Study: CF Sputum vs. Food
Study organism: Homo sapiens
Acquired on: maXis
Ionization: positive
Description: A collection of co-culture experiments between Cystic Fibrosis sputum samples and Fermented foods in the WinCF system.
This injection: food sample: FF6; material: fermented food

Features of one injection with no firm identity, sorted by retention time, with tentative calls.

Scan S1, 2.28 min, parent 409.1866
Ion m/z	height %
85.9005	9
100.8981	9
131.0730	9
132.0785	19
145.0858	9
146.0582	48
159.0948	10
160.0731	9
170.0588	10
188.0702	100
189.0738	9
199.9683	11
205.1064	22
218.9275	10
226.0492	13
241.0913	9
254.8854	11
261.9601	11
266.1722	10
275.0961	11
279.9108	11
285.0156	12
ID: C22H25N4O4+; most likely C22H24N4O4 as [M+H]+. No structure assigned. This scan alone may not settle the call.

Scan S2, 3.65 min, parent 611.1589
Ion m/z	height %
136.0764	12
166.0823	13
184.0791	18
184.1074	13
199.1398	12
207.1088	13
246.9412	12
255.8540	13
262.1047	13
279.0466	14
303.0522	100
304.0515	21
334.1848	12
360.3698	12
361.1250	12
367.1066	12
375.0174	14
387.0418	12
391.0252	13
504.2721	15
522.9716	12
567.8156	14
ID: Ion formula probably C27H31O16+. This scan alone may not settle the call. Much of the strong signal is not assigned to this ion.

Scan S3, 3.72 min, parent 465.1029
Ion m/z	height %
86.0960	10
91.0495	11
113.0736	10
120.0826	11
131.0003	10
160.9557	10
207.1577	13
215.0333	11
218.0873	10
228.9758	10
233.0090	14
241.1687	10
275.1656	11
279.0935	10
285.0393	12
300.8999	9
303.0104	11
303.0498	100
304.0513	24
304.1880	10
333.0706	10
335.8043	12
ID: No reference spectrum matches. No formula scored well. Mass differences fit C6H10O5 to 303.0498, C6H12O6 to 285.0393. Low-mass fragments fit 86.0960 C5H12N+.

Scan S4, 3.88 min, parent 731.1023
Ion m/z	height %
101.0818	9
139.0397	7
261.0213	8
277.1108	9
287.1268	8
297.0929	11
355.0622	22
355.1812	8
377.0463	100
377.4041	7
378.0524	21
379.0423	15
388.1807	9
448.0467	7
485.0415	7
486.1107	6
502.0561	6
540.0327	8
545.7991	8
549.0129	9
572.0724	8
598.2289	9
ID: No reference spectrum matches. No formula scored well. Low-mass fragments fit 139.0397 C7H7O3+, 101.0818 C3H9N4+.

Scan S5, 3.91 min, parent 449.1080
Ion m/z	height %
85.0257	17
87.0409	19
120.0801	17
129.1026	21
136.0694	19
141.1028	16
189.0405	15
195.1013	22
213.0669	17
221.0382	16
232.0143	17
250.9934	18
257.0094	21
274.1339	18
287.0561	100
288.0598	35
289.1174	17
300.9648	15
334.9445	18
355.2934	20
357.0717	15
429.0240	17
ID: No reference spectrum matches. No formula scored well. Mass differences fit C6H10O5 to 287.0561. Low-mass fragments fit 141.1028 C7H13N2O+, 129.1026 C6H13N2O+.

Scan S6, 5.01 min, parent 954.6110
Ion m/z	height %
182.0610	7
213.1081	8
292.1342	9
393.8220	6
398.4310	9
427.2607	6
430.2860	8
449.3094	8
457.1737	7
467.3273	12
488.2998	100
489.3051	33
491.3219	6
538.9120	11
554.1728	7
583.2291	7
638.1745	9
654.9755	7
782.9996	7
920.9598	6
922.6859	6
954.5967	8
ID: Ion formula probably C52H86N2NaO12+. What was isolated is the M+1 isotope of that ion.

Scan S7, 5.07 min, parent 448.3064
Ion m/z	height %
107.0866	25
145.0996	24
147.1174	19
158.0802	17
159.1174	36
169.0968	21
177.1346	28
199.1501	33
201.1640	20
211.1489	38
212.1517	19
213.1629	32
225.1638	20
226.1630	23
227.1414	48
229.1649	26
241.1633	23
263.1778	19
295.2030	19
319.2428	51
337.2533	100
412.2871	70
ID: Fragment formulas: 412.2871 C26H38NO3+, 337.2533 C24H33O+, 319.2428 C24H31+. Ion formula C26H42NO5+; adduct and structure open.

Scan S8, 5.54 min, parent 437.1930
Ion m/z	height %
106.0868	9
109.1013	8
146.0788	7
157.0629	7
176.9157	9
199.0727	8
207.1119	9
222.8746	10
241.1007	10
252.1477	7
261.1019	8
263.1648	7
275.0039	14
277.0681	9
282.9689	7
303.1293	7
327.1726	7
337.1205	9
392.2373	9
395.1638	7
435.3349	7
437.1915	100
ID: Fragments: 327.1726 C22H24NaO+, 277.0681 C12H14NaO6+, 263.1648 C16H23O3+, 199.0727 C11H12NaO2+, 157.0629 C9H10NaO+, 109.1013 C8H13+. Ion formula probably C24H30NaO6+.
